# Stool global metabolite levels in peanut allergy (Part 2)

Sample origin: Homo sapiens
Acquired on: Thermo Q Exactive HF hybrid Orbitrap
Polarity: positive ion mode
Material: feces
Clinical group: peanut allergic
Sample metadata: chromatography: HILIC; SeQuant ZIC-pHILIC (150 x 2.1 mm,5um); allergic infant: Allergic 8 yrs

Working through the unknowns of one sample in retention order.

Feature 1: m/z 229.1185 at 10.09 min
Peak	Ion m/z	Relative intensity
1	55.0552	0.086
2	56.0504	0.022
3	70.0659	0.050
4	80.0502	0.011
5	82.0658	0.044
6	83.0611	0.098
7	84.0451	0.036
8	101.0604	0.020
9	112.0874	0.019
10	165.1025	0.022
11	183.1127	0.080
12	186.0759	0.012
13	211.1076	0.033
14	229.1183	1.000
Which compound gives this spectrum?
Ion C10H17N2O4+, likely [M+H]+ of C10H16N2O4; structure open. Class: Carboxylic acids and derivatives. Confidence 0.82.
Peak formulas, by exact mass: 55.0552 = C4H7+ (C6H10N2O4 lost); 56.0504 = C3H6N+ (C7H11NO4 lost); 70.0659 = C4H8N+ (C6H9NO4 lost); 80.0502 = C5H6N+ (C5H11NO4 lost); 82.0658 = C5H8N+ (C5H9NO4 lost); 83.0611 = C4H7N2+ (C6H10O4 lost); 84.0451 = C4H6NO+ (C6H11NO3 lost); 101.0604 = C5H9O2+ (C5H8N2O2 lost); 165.1025 = C9H13N2O+ (CH2O2 + H2O lost); 183.1127 = C9H15N2O2+ (CH2O2 lost); 186.0759 = C8H12NO4+ (C2H5N lost); 211.1076 = C10H15N2O3+ (H2O lost); 229.1183 = C10H17N2O4+ (precursor)

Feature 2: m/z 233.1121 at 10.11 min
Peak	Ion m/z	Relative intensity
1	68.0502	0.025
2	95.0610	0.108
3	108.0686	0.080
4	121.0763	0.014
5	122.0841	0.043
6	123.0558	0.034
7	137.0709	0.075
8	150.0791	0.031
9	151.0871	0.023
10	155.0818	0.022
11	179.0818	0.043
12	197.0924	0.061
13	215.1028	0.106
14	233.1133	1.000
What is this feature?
Ion C9H17N2O5+, likely [M+H]+ of C9H16N2O5; structure open. Confidence 0.76.
Peak formulas, by exact mass: 68.0502 = C4H6N+ (C5H11NO5 lost); 95.0610 = C5H7N2+ (C4H10O5 lost); 108.0686 = C6H8N2+•; 121.0763 = C7H9N2+ (C2H8O5 lost); 122.0841 = C7H10N2+•; 123.0558 = C6H7N2O+ (C3H10O4 lost); 137.0709 = C7H9N2O+ (C2H8O4 lost); 150.0791 = C8H10N2O+•; 151.0871 = C8H11N2O+ (CH6O4 lost); 155.0818 = C7H11N2O2+ (C2H6O3 lost); 179.0818 = C9H11N2O2+ (3 H2O lost); 197.0924 = C9H13N2O3+ (2 H2O lost); 215.1028 = C9H15N2O4+ (H2O lost); 233.1133 = C9H17N2O5+ (precursor)
Structure candidates for C9H16N2O5 [M+H]+, most likely first: 38% CC(O)c1ncc(C(O)C(O)C(O)CO)[nH]1; 62% none of these

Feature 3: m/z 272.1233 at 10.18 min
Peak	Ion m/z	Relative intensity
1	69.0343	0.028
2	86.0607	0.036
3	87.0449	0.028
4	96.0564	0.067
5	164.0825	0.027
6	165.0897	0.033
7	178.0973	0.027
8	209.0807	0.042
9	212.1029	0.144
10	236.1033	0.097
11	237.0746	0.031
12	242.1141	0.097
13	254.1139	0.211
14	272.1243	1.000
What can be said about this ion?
Losses from the precursor: H2O to 254.1139, CH2O to 242.1141, 2 H2O to 236.1033, C2H4O2 to 212.1029. Ranked ion formulas (unconfirmed): C11H18N3O5+ (93% of fragment height). The first would be C11H17N3O5 as [M+H]+. If C11H18N3O5+: main product ions: 254.1139 C11H16N3O4+, 242.1141 C10H16N3O4+, 236.1033 C11H14N3O3+, 212.1029 C9H14N3O3+, 178.0973 C9H12N3O+, 164.0825 C8H10N3O+, 96.0564 C4H6N3+, 87.0449 C4H7O2+, 86.0607 C4H8NO+, 69.0343 C4H5O+.

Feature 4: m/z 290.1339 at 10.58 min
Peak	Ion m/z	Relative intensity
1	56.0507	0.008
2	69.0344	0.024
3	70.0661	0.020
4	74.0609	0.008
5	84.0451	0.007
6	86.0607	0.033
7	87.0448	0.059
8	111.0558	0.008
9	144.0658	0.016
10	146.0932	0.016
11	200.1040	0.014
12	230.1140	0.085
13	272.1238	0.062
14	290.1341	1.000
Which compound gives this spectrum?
Ion formula probably C11H20N3O6+. Confidence 0.59.
Peak formulas, by exact mass: 69.0344 = C4H5O+; 70.0661 = C4H8N+; 74.0609 = C3H8NO+; 84.0451 = C4H6NO+; 86.0607 = C4H8NO+; 87.0448 = C4H7O2+; 111.0558 = C5H7N2O+ (C6H13NO5 lost); 144.0658 = C6H10NO3+ (C5H10N2O3 lost); 146.0932 = C5H12N3O2+ (C6H8O4 lost); 200.1040 = C8H14N3O3+ (C3H6O3 lost); 230.1140 = C9H16N3O4+ (C2H4O2 lost); 272.1238 = C11H18N3O5+ (H2O lost); 290.1341 = C11H20N3O6+ (precursor)

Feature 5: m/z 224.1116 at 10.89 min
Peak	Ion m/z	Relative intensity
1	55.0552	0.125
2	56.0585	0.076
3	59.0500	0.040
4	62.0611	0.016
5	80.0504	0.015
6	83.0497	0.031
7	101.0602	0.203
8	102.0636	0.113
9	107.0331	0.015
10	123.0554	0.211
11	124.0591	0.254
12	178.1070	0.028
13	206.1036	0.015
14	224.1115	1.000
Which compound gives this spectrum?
Ion C11H15N2O3+, likely [M]+ of C11H15N2O3; structure open. The selected precursor is its M+1 isotope peak. Confidence 0.86.

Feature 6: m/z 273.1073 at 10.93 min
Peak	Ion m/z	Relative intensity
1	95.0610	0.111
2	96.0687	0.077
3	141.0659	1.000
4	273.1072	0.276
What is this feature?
Ion formula probably C11H17N2O6+. Confidence 0.67. The spectrum may be mixed.
Peak formulas, by exact mass: 95.0610 = C5H7N2+ (C6H10O6 lost); 141.0659 = C6H9N2O2+ (C5H8O4 lost); 273.1072 = C11H17N2O6+ (precursor)

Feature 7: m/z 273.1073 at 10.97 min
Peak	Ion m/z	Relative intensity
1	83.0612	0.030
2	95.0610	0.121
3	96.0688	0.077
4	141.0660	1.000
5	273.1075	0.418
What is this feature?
Ion formula probably C11H17N2O6+. Confidence 0.67.
Peak formulas, by exact mass: 95.0610 = C5H7N2+ (C6H10O6 lost); 141.0660 = C6H9N2O2+ (C5H8O4 lost); 273.1075 = C11H17N2O6+ (precursor)

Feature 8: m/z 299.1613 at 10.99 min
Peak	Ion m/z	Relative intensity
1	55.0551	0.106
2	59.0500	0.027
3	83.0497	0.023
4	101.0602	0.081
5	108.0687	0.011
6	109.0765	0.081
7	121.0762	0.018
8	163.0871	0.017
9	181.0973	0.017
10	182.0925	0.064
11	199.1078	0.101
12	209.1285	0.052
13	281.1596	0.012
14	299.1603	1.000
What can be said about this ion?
By mass alone: 121.0762 C7H9N2+, 109.0765 C6H9N2+, 101.0602 C5H9O2+, 83.0497 C5H7O+, 59.0500 C3H7O+, 55.0551 C4H7+. Ranked ion formulas (unconfirmed): C14H23N2O5+ (87% of fragment height).

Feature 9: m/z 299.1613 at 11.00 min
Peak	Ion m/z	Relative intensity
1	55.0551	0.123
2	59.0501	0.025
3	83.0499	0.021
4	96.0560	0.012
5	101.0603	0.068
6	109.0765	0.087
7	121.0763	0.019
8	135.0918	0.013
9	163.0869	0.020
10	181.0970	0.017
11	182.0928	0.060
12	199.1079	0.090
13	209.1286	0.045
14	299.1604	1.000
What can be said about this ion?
By mass alone: 135.0918 C8H11N2+, 121.0763 C7H9N2+, 109.0765 C6H9N2+, 101.0603 C5H9O2+, 83.0499 C5H7O+.

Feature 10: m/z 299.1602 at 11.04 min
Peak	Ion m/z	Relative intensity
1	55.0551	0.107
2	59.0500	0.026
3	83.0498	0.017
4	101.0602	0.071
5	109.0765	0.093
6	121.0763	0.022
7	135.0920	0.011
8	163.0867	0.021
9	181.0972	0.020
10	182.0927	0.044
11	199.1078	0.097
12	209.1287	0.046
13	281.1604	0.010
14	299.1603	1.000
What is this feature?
Ranked ion formulas (unconfirmed): C14H23N2O5+ (86% of fragment height). The first would be C14H22N2O5 as [M+H]+. If C14H23N2O5+: fragments: 209.1287 C11H17N2O2+, 199.1078 C9H15N2O3+, 181.0972 C9H13N2O2+, 163.0867 C9H11N2O+, 135.0920 C8H11N2+, 121.0763 C7H9N2+, 109.0765 C6H9N2+, 101.0602 C5H9O2+, 83.0498 C5H7O+, 59.0500 C3H7O+, 55.0551 C4H7+.

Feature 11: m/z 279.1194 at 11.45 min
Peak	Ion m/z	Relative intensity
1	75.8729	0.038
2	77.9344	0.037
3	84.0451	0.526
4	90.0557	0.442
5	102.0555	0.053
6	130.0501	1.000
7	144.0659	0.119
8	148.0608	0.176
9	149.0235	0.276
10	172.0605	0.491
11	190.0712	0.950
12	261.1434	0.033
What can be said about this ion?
By mass alone: 144.0659 C6H10NO3+, 130.0501 C5H8NO3+, 102.0555 C4H8NO2+, 90.0557 C3H8NO2+, 84.0451 C4H6NO+.

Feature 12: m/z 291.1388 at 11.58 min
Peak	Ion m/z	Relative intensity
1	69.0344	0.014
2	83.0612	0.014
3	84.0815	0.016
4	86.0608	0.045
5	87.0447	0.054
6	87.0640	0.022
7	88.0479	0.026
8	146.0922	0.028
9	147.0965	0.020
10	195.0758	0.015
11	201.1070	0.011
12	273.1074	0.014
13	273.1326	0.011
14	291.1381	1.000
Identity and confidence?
Ion formula probably C11H20N3O6+. The selected precursor is its M+1 isotope peak. Confidence 0.84. The spectrum may be mixed.

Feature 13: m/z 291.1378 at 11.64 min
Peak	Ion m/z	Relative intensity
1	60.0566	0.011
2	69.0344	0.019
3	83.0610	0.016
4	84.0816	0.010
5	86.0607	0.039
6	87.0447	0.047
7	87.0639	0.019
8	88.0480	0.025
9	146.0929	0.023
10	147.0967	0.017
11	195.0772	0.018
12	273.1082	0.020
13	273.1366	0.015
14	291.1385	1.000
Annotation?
By mass alone: 87.0447 C4H7O2+, 86.0607 C4H8NO+, 84.0816 C5H10N+, 83.0610 C4H7N2+, 69.0344 C4H5O+.

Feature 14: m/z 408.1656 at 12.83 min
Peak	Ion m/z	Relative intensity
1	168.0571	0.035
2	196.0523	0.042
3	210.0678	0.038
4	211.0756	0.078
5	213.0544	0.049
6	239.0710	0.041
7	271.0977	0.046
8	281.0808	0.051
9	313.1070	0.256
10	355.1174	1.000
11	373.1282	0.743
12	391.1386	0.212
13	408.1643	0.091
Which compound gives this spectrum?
Ion C20H26NO8+, likely [M+NH4]+ of C20H22O8; structure open. Confidence 0.76.
Peak formulas, by exact mass: 211.0756 = C14H11O2+ (C6H15NO6 lost); 213.0544 = C13H9O3+ (C7H17NO5 lost); 271.0977 = C16H15O4+ (C4H11NO4 lost); 281.0808 = C17H13O4+ (C3H13NO4 lost); 313.1070 = C18H17O5+ (C2H9NO3 lost); 355.1174 = C20H19O6+ (2 H2O + NH3 lost); 373.1282 = C20H21O7+ (H2O + NH3 lost); 391.1386 = C20H23O8+ (NH3 lost); 408.1643 = C20H26NO8+ (precursor)
Structure candidates for C20H22O8 [M+NH4]+, most likely first: 45% COc1cc(CCC(=O)O)cc(-c2cc(CCC(=O)O)cc(OC)c2O)c1O; 5% COc1ccc(-c2c(C(=O)O)cc(OC)c(OC)c2OC)c(CCC(=O)O)c1; 50% none of these

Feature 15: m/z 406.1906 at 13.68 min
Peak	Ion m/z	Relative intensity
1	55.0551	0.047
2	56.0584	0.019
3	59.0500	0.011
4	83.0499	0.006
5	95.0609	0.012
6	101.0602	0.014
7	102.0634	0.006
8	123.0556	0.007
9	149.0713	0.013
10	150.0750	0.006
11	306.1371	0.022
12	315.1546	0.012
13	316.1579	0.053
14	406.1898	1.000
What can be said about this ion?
By mass alone: 123.0556 C6H7N2O+, 101.0602 C5H9O2+, 95.0609 C5H7N2+, 83.0499 C5H7O+, 59.0500 C3H7O+, 55.0551 C4H7+.

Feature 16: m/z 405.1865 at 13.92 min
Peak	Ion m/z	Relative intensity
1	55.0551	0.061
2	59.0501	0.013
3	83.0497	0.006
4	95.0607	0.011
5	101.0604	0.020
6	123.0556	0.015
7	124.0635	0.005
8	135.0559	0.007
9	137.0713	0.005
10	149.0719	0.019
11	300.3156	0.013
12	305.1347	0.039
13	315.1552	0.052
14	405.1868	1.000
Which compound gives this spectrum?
Ranked ion formulas (unconfirmed): C17H29N2O9+ (87% of fragment height). If C17H29N2O9+: assigned ions: 315.1552 C14H23N2O6+, 305.1347 C12H21N2O7+, 149.0719 C8H9N2O+, 137.0713 C7H9N2O+, 135.0559 C7H7N2O+, 123.0556 C6H7N2O+, 101.0604 C5H9O2+, 95.0607 C5H7N2+, 83.0497 C5H7O+, 59.0501 C3H7O+, 55.0551 C4H7+.
